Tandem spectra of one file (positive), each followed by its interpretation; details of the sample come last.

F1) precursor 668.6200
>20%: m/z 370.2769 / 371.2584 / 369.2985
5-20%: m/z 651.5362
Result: Ion formula probably C41H82NO5+. A better scan would help confirm this. Much of the strong signal is not assigned to this ion. Eluted at 28.4 min.

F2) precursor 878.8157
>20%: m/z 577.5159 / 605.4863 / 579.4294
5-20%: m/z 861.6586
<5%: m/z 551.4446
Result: Ion formula probably C55H108NO6+. A better scan would help confirm this. Much of the strong signal is not assigned to this ion. Eluted at 28.5 min.

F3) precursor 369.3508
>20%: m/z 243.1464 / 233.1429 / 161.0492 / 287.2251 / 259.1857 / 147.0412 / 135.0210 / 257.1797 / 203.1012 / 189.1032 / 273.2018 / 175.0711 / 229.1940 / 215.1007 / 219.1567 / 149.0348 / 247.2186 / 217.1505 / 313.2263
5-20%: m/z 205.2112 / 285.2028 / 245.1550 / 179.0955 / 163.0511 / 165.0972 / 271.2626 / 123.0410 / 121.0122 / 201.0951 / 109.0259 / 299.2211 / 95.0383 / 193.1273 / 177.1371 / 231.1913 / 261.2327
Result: The ion is C27H45+. A better scan would help confirm this. Much of the strong signal is not assigned to this ion. Eluted at 28.7 min.

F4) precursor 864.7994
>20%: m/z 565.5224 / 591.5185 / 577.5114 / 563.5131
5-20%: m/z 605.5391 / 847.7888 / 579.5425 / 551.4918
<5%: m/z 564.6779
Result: Ion formula probably C54H106NO6+. A better scan would help confirm this. Eluted at 28.3 min.

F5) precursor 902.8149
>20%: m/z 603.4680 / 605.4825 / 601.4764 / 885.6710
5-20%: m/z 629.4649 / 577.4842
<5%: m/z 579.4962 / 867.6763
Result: Ion formula probably C57H108NO6+. Much of the strong signal is not assigned to this ion. Eluted at 28.3 min.

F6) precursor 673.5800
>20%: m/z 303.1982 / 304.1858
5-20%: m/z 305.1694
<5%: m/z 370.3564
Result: Ion formula probably C45H76NaO2+. What was isolated is the M+2 isotope of that ion. Eluted at 28.4 min.

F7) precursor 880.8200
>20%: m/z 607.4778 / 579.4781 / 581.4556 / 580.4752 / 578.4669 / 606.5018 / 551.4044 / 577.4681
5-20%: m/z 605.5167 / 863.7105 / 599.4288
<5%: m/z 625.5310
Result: Ion formula probably C55H108NO6+. What was isolated is the M+2 isotope of that ion. Eluted at 28.7 min.

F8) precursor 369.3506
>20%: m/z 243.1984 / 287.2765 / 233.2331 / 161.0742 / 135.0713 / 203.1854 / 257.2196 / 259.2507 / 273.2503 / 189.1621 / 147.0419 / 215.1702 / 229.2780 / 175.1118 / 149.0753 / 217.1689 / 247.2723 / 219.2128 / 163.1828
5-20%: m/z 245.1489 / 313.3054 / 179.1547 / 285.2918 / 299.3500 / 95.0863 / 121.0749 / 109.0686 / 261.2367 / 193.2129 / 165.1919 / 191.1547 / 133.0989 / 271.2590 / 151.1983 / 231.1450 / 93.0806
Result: The ion is C27H45+. A better scan would help confirm this. Much of the strong signal is not assigned to this ion. Eluted at 28.5 min.

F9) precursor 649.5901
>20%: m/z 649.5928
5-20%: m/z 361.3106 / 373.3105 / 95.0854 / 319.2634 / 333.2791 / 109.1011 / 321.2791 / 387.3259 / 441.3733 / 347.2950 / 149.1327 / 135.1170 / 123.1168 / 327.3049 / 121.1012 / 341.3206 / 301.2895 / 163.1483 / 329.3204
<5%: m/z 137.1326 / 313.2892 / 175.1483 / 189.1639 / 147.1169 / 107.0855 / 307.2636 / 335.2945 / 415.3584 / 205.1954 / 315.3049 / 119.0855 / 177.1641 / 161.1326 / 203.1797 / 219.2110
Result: Ion formula probably C45H77O2+. Eluted at 28.3 min.
Peak assignments: 95.0854 C7H11+; 107.0855 C8H11+; 109.1011 C8H13+; 119.0855 C9H11+; 121.1012 C9H13+; 123.1168 C9H15+; 135.1170 C10H15+; 137.1326 C10H17+; 147.1169 C11H15+; 149.1327 C11H17+; 161.1326 C12H17+; 163.1483 C12H19+; 175.1483 C13H19+; 177.1641 C13H21+; 189.1639 C14H21+; 203.1797 C15H23+; 205.1954 C15H25+; 219.2110 C16H27+; 301.2895 C22H37+; 307.2636 C20H35O2+; 313.2892 C23H37+; 315.3049 C23H39+; 319.2634 C21H35O2+; 321.2791 C21H37O2+; 327.3049 C24H39+; 329.3204 C24H41+; 333.2791 C22H37O2+; 335.2945 C22H39O2+; 341.3206 C25H41+; 347.2950 C23H39O2+; 361.3106 C24H41O2+; 373.3105 C25H41O2+; 387.3259 C26H43O2+; 415.3584 C28H47O2+; 441.3733 C30H49O2+; 649.5928 C45H77O2+ precursor

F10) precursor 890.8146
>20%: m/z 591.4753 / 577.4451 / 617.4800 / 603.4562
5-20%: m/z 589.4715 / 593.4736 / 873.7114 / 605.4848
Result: The ion is C56H108NO6+. A better scan would help confirm this. Much of the strong signal is not assigned to this ion. Eluted at 28.5 min.

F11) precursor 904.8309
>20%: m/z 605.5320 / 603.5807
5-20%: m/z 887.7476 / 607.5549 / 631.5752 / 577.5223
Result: Ion formula probably C57H110NO6+. A better scan would help confirm this. Eluted at 28.6 min.

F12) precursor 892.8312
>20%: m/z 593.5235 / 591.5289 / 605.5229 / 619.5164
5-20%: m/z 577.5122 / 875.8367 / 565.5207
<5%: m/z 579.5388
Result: Ion formula probably C56H110NO6+. Much of the strong signal is not assigned to this ion. Eluted at 28.7 min.

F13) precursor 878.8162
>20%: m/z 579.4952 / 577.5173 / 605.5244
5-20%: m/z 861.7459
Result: Ion formula probably C55H108NO6+. Eluted at 28.7 min.

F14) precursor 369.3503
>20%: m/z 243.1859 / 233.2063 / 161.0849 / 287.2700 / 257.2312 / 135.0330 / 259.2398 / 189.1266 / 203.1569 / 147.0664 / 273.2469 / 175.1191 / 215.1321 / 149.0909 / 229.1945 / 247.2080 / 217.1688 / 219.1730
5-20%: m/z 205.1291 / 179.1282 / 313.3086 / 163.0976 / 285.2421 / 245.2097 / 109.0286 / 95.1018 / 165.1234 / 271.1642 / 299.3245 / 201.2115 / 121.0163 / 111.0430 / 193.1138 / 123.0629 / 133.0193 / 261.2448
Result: The ion is C27H45+. A better scan would help confirm this. Much of the strong signal is not assigned to this ion. Eluted at 28.3 min.

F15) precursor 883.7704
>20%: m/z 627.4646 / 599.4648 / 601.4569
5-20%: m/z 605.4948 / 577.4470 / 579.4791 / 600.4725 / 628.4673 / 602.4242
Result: The ion is C55H104NaO6+. A better scan would help confirm this. Eluted at 28.6 min.

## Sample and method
Source: Homo sapiens
MS platform: LTQ Velos ETD
Preparation in this study: Plasma extracted with MPLEx (chloroform/methanol 2:1); lipids analysed by UPLC CSH column, ESI positive mode, Velos-ETD Orbitrap with HCD/CID fragmentation.
Sample: clinical group: undiagnosed disease network participant (proband or relative); method: LC-MS/MS lipidomics, positive mode; material: blood plasma
Dataset: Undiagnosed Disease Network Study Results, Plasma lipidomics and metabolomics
